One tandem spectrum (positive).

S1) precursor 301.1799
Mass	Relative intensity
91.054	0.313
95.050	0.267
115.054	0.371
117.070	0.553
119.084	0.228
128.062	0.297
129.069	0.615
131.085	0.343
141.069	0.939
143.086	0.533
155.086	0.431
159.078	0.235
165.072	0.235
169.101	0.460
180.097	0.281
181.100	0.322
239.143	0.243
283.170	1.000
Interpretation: Ion formula probably C19H25O3+. tR 3.4 min.
Peaks:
91.054 = C7H7+
95.050 = C6H7O+
115.054 = C9H7+
117.070 = C9H9+
119.084 = C9H11+
129.069 = C10H9+
131.085 = C10H11+
141.069 = C11H9+
143.086 = C11H11+
155.086 = C12H11+
165.072 = C13H9+
169.101 = C13H13+
181.100 = C14H13+
239.143 = C17H19O+ (C2H6O2 lost)
283.170 = C19H23O2+ (H2O lost)

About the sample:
MS platform: Maxis II HD Bruker q-TOF
Sample: run type: standard; material: 3-(1-carboxyethenoxy)benzoic acid
Project: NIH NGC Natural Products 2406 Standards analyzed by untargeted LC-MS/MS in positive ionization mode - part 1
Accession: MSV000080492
